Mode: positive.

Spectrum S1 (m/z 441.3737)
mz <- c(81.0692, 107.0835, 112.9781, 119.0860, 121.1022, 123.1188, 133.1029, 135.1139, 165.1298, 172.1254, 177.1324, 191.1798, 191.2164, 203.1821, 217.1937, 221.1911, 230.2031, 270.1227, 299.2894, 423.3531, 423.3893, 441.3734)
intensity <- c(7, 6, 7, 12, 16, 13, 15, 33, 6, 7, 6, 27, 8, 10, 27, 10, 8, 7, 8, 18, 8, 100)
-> Ion formula C30H49O2+; adduct and structure open. RT = 460 s

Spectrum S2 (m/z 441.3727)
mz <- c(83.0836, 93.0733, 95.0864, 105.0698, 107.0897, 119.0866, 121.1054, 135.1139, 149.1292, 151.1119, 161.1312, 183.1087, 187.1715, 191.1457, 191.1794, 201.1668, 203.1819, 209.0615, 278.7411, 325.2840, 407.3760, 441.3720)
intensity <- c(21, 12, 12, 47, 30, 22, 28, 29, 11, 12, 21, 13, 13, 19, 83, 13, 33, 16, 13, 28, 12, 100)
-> Ion formula C30H49O2+; adduct and structure open. RT = 464 s

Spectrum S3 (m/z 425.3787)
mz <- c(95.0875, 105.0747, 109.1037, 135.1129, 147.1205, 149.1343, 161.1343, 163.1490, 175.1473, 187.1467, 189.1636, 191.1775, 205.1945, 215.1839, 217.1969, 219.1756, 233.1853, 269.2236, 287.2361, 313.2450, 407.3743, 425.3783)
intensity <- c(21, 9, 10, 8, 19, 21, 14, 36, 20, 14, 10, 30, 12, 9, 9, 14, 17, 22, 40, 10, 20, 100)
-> Ion formula C30H49O+; adduct and structure open. RT = 466 s

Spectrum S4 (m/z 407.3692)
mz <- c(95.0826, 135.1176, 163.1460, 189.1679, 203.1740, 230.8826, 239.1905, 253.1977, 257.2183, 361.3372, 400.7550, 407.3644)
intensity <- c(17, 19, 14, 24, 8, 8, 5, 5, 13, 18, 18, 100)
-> Best ion formula, uncertain: C30H47+. This ion alone may not settle the call. RT = 466 s

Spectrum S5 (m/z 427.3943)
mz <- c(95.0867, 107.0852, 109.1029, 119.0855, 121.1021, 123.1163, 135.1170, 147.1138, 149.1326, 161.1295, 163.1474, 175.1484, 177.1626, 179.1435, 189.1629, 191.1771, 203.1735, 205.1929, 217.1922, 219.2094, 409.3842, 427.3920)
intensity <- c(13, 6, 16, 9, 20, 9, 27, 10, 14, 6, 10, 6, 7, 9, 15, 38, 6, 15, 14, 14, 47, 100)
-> Likely formula C30H50O ([M+H]+, ion C30H51O+). (p = 0.84). RT = 467 s.
Annotated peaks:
  95.0867 C7H11+
  107.0852 C8H11+
  119.0855 C9H11+
  121.1021 C9H13+
  123.1163 C9H15+
  135.1170 C10H15+
  149.1326 C11H17+
  163.1474 C12H19+
  175.1484 C13H19+
  177.1626 C13H21+
  179.1435 C12H19O+
  189.1629 C14H21+
  219.2094 C16H27+
  409.3842 C30H49+ (loss of H2O)
  427.3920 precursor

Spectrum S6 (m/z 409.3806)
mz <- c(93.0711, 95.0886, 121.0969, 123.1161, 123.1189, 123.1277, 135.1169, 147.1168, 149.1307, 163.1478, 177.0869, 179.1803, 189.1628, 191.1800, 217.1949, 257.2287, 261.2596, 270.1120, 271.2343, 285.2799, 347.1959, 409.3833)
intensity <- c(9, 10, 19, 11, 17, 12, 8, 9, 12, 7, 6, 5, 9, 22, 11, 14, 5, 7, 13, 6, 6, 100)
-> Best ion formula, uncertain: C30H49+. This scan alone may not settle the call. RT = 469 s

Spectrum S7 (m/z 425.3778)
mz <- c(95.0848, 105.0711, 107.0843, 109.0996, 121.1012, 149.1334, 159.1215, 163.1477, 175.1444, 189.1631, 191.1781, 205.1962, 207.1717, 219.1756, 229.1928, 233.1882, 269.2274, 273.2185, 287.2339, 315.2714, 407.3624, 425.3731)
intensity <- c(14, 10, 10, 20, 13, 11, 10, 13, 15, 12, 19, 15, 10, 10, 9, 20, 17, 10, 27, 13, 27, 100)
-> Low-mass fragments fit 163.1477 C12H19+, 149.1334 C11H17+, 121.1012 C9H13+. Formula: undetermined. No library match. RT = 472 s

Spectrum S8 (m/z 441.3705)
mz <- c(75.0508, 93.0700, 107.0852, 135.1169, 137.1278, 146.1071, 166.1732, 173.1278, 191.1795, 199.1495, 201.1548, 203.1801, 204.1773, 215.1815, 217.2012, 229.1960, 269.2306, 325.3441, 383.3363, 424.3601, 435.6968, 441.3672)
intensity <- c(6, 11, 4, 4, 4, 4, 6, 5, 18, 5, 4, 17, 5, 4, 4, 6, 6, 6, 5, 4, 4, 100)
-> Low-mass fragments fit 135.1169 C10H15+, 107.0852 C8H11+, 93.0700 C7H9+. Tentative formulas, best first: C25H49N2O4+ (47% of fragment height). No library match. RT = 472 s

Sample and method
Species: Rosmarinus officinalis
Instrument: Maxis II qTOF
Material: leaf
Setting: plant zone 4
Method: Maxis II qTOF
Title: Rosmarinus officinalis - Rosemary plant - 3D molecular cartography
